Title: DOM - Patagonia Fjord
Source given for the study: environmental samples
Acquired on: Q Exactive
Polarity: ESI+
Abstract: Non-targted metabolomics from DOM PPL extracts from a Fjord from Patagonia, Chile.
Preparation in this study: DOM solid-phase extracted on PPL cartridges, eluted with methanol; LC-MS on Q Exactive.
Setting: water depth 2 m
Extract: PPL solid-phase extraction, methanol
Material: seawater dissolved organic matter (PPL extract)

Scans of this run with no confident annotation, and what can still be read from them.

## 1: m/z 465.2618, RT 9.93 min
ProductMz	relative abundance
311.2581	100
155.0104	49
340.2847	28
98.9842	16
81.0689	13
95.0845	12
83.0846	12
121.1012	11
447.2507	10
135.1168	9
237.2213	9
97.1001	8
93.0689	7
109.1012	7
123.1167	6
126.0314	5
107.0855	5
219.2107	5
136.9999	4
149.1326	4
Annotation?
Ion formula probably C22H42O8P+.
Peak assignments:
- 447.2507: C22H40O7P+ loss of H2O
- 311.2581: C19H35O3+ loss of C3H7O5P
- 237.2213: C16H29O+
- 219.2107: C16H27+
- 155.0104: C3H8O5P+
- 149.1326: C11H17+
- 136.9999: C3H6O4P+
- 135.1168: C10H15+
- 123.1167: C9H15+
- 109.1012: C8H13+
- 107.0855: C8H11+
- 98.9842: H4O4P+
- 83.0846: C6H11+
- 81.0689: C6H9+

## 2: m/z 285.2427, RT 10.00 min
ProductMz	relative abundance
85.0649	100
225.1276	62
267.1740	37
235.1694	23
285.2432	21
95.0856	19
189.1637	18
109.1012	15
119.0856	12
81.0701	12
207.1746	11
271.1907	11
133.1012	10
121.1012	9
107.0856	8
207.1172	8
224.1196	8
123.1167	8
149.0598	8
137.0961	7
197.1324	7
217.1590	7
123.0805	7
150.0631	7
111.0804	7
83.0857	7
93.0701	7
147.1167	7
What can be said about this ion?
Ion C17H33O3+, likely [M+H]+ of C17H32O3; structure open.
Peak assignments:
- 285.2432: C17H33O3+ precursor
- 207.1746: C14H23O+ loss of C3H10O2
- 189.1637: C14H21+ loss of C3H12O3
- 147.1167: C11H15+ loss of C6H18O3
- 137.0961: C9H13O+ loss of C8H20O2
- 133.1012: C10H13+ loss of C7H20O3
- 123.1167: C9H15+ loss of C8H18O3
- 119.0856: C9H11+ loss of C8H22O3
- 111.0804: C7H11O+ loss of C10H22O2
- 109.1012: C8H13+ loss of C9H20O3
- 107.0856: C8H11+ loss of C9H22O3
- 95.0856: C7H11+ loss of C10H22O3
- 93.0701: C7H9+ loss of C10H24O3
- 85.0649: C5H9O+
- 83.0857: C6H11+
- 81.0701: C6H9+

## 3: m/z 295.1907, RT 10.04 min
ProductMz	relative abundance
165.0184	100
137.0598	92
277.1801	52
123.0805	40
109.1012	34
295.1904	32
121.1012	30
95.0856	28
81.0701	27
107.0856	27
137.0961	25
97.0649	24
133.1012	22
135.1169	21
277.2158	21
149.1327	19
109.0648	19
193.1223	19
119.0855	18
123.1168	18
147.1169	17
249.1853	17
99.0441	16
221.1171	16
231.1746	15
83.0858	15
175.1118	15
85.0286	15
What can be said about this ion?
Ion formula C17H27O4+; adduct and structure open.
Candidates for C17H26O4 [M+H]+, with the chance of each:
- Nordihydrocapsiate, COc1cc(COC(=O)CCCCCC(C)C)ccc1O 0.13
- 3,7,11-trimethyl-2,6,10-triene-1,14-tetradecyl dioic acid, CC(=CCCC(C)=CC(=O)O)CCC=C(C)CCC(=O)O 0.04
- Phytuberin, CC(=O)OC(C)(C)C1CCC2(C)COC3(C)C=COC23C1 0.04
- other 0.79
Peak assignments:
- 295.1904: C17H27O4+ precursor
- 277.1801: C17H25O3+ loss of H2O
- 249.1853: C16H25O2+ loss of CH2O2
- 231.1746: C16H23O+ loss of CH2O2 + H2O
- 221.1171: C13H17O3+ loss of C4H10O
- 193.1223: C12H17O2+ loss of C5H10O2
- 175.1118: C12H15O+ loss of C5H12O3
- 149.1327: C11H17+ loss of C6H10O4
- 147.1169: C11H15+ loss of C6H12O4
- 137.0961: C9H13O+ loss of C8H14O3
- 137.0598: C8H9O2+ loss of C9H18O2
- 135.1169: C10H15+ loss of C7H12O4
- 133.1012: C10H13+ loss of C7H14O4
- 123.1168: C9H15+ loss of C8H12O4
- 119.0855: C9H11+ loss of C8H16O4
- 109.1012: C8H13+ loss of C9H14O4
- 109.0648: C7H9O+ loss of C10H18O3
- 107.0856: C8H11+ loss of C9H16O4
- 99.0441: C5H7O2+ loss of C12H20O2
- 97.0649: C6H9O+ loss of C11H18O3
- 95.0856: C7H11+
- 85.0286: C4H5O2+
- 83.0858: C6H11+
- 81.0701: C6H9+

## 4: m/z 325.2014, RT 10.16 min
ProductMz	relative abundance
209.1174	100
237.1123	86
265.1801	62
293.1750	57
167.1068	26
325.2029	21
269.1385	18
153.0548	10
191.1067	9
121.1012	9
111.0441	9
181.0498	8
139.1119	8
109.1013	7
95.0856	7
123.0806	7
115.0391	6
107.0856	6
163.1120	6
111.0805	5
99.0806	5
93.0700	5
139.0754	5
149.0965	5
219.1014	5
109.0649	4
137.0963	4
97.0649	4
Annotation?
Ion C18H29O5+, likely [M+H]+ of C18H28O5; structure open.
Peak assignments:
- 325.2029: C18H29O5+ precursor
- 293.1750: C17H25O4+ loss of CH4O
- 269.1385: C14H21O5+ loss of C4H8
- 265.1801: C16H25O3+ loss of C2H4O2
- 237.1123: C13H17O4+ loss of C5H12O
- 209.1174: C12H17O3+ loss of C6H12O2
- 191.1067: C12H15O2+ loss of C6H14O3
- 181.0498: C9H9O4+ loss of C9H20O
- 167.1068: C10H15O2+ loss of C8H14O3
- 163.1120: C11H15O+ loss of C7H14O4
- 153.0548: C8H9O3+ loss of C10H20O2
- 149.0965: C10H13O+ loss of C8H16O4
- 139.1119: C9H15O+ loss of C9H14O4
- 139.0754: C8H11O2+ loss of C10H18O3
- 137.0963: C9H13O+ loss of C9H16O4
- 115.0391: C5H7O3+
- 111.0805: C7H11O+
- 111.0441: C6H7O2+
- 109.1013: C8H13+
- 109.0649: C7H9O+
- 107.0856: C8H11+
- 99.0806: C6H11O+
- 97.0649: C6H9O+
- 95.0856: C7H11+
- 93.0700: C7H9+

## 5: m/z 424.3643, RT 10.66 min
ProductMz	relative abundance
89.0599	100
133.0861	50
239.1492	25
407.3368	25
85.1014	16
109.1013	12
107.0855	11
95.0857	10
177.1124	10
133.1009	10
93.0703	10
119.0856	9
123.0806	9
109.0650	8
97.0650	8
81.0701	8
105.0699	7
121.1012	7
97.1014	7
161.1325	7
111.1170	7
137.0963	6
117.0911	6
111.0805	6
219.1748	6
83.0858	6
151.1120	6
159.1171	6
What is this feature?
Tentatively Laureth-5, CCCCCCCCCCCCOCCOCCOCCOCCOCCO or a related isomer (C22H46O6, [M+NH4]+). A better scan would help confirm this.
Candidates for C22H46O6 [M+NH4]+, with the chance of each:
- Laureth-5, CCCCCCCCCCCCOCCOCCOCCOCCOCCO 0.50
- other 0.50
Peak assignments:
- 407.3368: C22H47O6+ loss of NH3
- 239.1492: C10H23O6+ loss of C12H27N
- 219.1748: C15H23O+
- 161.1325: C12H17+
- 159.1171: C12H15+
- 151.1120: C10H15O+
- 137.0963: C9H13O+
- 133.1009: C10H13+
- 119.0856: C9H11+
- 117.0911: C6H13O2+
- 111.1170: C8H15+
- 111.0805: C7H11O+
- 109.1013: C8H13+
- 109.0650: C7H9O+
- 107.0855: C8H11+
- 105.0699: C8H9+
- 97.1014: C7H13+
- 97.0650: C6H9O+
- 95.0857: C7H11+
- 93.0703: C7H9+
- 85.1014: C6H13+
- 83.0858: C6H11+
- 81.0701: C6H9+

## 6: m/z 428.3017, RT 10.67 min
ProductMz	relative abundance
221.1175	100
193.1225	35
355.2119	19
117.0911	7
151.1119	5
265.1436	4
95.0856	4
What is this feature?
Tentative formulas, best first: C23H42NO6+ 0.63. If C23H42NO6+: assigned ions: 355.2119 C19H31O6+, 221.1175 C13H17O3+, 193.1225 C12H17O2+, 151.1119 C10H15O+, 117.0911 C6H13O2+, 95.0856 C7H11+.

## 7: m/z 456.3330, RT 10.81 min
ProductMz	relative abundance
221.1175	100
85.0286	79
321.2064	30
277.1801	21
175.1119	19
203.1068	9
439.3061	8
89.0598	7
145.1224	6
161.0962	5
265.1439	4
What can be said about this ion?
Ion formula probably C25H46NO6+.
Peak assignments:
- 439.3061: C25H43O6+ loss of NH3
- 221.1175: C13H17O3+
- 203.1068: C13H15O2+
- 175.1119: C12H15O+
- 161.0962: C11H13O+
- 145.1224: C8H17O2+
- 85.0286: C4H5O2+

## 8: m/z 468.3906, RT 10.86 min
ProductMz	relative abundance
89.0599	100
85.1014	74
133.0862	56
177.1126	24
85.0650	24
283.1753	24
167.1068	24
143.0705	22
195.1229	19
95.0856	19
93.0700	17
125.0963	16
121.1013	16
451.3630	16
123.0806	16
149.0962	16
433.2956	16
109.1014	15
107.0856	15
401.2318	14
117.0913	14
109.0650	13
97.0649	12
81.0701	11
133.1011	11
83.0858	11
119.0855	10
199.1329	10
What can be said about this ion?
Ion C24H54NO7+, likely [M+NH4]+ of C24H50O7; structure open. A better scan would help confirm this.
Candidates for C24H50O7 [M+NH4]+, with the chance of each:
- CCCCCCCCCCOCC(C)OCC(C)OCCOCCOCCOCCO (in silico) 0.13
- other 0.87
Peak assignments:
- 451.3630: C24H51O7+ loss of NH3
- 283.1753: C12H27O7+ loss of C12H27N
- 199.1329: C11H19O3+
- 195.1229: C8H19O5+
- 167.1068: C10H15O2+
- 149.0962: C10H13O+
- 143.0705: C7H11O3+
- 133.1011: C10H13+
- 125.0963: C8H13O+
- 119.0855: C9H11+
- 117.0913: C6H13O2+
- 109.1014: C8H13+
- 109.0650: C7H9O+
- 107.0856: C8H11+
- 97.0649: C6H9O+
- 95.0856: C7H11+
- 93.0700: C7H9+
- 85.1014: C6H13+
- 85.0650: C5H9O+
- 83.0858: C6H11+
- 81.0701: C6H9+
